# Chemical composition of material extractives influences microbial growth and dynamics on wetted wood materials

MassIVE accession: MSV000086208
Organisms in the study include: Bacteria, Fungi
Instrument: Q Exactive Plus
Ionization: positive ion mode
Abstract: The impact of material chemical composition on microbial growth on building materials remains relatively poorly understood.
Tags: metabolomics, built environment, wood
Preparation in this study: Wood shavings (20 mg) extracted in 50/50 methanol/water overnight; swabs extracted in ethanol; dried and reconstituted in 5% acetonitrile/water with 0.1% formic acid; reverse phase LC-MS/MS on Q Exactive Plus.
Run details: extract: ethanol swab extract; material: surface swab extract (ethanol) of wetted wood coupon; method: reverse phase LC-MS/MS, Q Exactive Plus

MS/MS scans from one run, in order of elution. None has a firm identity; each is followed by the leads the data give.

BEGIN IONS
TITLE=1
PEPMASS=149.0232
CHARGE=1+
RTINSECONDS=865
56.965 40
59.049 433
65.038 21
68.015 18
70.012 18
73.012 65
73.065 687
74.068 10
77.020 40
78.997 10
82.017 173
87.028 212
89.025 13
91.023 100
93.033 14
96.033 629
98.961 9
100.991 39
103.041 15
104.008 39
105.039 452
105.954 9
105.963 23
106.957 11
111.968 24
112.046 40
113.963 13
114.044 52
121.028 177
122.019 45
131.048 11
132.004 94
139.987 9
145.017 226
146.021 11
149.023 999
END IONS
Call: No annotation.

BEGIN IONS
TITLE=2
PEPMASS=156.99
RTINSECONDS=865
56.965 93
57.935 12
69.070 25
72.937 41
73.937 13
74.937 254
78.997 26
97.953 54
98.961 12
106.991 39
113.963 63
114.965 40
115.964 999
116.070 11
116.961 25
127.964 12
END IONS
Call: Likely inorganic or metal-containing ion.

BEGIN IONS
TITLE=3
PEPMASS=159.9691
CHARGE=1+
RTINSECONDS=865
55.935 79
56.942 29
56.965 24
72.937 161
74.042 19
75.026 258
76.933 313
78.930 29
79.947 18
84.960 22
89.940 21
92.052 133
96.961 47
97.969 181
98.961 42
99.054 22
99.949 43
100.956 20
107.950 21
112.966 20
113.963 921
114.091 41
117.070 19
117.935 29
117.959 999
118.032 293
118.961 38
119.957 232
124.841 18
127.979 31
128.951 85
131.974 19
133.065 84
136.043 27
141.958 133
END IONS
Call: Likely inorganic or metal-containing ion.

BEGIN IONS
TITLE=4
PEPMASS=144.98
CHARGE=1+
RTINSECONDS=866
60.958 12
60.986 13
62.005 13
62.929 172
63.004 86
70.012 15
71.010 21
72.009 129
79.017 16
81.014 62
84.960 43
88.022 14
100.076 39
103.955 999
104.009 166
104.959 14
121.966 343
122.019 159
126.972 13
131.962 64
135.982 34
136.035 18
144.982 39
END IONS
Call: Likely inorganic or metal-containing ion.

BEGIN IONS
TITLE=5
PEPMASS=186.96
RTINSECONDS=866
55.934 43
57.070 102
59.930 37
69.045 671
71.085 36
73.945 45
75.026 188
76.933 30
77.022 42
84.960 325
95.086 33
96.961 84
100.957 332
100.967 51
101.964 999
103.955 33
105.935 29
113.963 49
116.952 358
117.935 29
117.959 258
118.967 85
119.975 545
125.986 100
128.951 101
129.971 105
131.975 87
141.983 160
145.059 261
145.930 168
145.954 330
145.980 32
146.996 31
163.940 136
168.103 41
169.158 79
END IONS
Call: Likely inorganic or metal-containing ion.

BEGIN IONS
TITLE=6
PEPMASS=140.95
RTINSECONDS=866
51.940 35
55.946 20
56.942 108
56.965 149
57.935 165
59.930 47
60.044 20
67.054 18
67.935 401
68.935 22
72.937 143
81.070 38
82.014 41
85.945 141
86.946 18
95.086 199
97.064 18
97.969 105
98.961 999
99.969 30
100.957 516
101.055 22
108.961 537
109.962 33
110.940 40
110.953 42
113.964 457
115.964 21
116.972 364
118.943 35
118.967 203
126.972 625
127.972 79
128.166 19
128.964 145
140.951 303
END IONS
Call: Likely inorganic or metal-containing ion.

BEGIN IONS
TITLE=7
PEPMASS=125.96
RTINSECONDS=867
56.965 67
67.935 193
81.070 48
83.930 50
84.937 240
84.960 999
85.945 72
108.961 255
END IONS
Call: Likely inorganic or metal-containing ion.

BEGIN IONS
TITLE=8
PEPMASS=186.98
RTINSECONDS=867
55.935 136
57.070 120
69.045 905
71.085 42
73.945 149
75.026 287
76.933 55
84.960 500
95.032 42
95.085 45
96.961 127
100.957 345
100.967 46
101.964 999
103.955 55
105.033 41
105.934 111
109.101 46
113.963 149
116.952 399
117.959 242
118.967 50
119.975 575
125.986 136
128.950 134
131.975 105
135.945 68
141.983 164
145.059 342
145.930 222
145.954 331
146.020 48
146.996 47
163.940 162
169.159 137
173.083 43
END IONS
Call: Likely inorganic or metal-containing ion.

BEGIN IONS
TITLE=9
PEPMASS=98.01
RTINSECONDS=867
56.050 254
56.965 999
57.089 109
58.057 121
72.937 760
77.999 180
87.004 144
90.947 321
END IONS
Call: Likely inorganic or metal-containing ion.

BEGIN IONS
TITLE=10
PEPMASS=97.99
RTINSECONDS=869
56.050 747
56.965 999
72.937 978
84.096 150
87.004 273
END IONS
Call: Likely inorganic or metal-containing ion.

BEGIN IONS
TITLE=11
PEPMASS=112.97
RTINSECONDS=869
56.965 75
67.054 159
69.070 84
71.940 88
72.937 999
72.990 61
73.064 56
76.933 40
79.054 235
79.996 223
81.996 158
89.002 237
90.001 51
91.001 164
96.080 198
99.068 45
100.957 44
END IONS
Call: Likely inorganic or metal-containing ion. A better scan would help confirm this.

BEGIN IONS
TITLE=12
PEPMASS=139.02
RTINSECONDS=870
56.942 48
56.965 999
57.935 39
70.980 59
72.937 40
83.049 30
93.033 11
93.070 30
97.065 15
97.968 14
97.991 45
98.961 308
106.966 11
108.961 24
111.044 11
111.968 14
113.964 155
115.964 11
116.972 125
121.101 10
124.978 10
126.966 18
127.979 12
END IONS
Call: Likely inorganic or metal-containing ion.

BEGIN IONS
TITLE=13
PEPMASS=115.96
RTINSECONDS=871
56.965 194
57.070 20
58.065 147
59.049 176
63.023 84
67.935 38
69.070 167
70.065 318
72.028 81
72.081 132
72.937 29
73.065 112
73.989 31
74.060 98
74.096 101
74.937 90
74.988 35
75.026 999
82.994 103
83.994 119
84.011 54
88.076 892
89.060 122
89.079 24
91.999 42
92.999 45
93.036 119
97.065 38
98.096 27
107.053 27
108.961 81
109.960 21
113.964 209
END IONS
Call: Not annotated.

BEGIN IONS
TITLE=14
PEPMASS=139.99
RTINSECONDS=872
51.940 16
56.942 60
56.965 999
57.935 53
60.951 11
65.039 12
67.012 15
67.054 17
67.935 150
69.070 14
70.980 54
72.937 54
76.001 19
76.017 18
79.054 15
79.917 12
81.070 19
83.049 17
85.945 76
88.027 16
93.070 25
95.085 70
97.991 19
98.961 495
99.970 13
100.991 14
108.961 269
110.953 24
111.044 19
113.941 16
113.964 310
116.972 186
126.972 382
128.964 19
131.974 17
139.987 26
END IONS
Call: Likely inorganic or metal-containing ion.

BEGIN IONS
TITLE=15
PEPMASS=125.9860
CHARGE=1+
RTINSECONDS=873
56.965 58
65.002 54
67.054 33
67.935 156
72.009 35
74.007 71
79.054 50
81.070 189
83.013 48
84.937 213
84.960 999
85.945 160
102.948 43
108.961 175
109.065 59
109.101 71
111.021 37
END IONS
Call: Likely inorganic or metal-containing ion. A better scan would help confirm this.
